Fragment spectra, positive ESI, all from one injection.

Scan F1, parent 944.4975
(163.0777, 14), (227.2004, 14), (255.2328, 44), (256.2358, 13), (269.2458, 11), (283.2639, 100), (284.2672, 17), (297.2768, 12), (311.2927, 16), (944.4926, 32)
No formula scored well. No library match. It comes off at 9.5 min.

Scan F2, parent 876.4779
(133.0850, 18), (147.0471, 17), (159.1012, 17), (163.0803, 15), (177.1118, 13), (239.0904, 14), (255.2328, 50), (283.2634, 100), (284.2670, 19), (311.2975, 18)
No formula scored well. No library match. It comes off at 9.5 min.

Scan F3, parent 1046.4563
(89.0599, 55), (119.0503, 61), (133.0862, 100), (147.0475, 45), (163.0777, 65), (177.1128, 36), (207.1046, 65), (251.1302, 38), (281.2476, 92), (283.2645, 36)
Fragments with one fitting formula: 89.0599 C4H9O2+. No formula scored well. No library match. It comes off at 9.6 min.

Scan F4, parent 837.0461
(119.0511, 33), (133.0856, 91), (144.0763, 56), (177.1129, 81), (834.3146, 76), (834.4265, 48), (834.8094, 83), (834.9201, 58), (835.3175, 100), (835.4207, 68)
Fragments with one fitting formula: 144.0763 C5H10N3O2+. No formula scored well. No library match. It comes off at 9.6 min.

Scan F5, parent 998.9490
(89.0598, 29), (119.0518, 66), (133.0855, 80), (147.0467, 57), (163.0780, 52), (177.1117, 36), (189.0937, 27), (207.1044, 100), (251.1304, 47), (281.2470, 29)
Fragments with one fitting formula: 89.0598 C4H9O2+. No formula scored well. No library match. It comes off at 9.7 min.

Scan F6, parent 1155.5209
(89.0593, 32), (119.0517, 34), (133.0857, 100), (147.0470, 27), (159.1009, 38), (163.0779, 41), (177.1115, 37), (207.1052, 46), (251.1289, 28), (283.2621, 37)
Fragments with one fitting formula: 89.0593 C4H9O2+. No formula scored well. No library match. It comes off at 9.8 min.

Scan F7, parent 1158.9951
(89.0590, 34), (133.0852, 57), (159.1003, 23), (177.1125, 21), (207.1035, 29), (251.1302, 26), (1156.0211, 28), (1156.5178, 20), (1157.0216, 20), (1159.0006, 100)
Fragments with one fitting formula: 89.0590 C4H9O2+. No formula scored well. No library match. It comes off at 9.8 min.

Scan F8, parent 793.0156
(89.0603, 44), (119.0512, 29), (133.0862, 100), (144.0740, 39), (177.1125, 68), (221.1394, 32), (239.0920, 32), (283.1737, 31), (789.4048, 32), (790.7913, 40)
Fragments with one fitting formula: 89.0603 C4H9O2+. No formula scored well. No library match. It comes off at 9.9 min.

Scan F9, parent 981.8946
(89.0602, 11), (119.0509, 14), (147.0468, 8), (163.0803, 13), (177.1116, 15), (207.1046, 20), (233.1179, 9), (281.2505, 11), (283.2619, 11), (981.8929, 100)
Fragments with one fitting formula: 89.0602 C4H9O2+. No formula scored well. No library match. It comes off at 9.9 min.

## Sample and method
Organism: Homo sapiens
Acquired on: maXis
Clinical group: transplant recipients, chronic illness
Method: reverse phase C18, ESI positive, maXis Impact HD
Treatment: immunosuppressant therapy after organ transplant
Extract: methanol 100%
Time: lab visit
Material: face skin swab
Side: Right
Data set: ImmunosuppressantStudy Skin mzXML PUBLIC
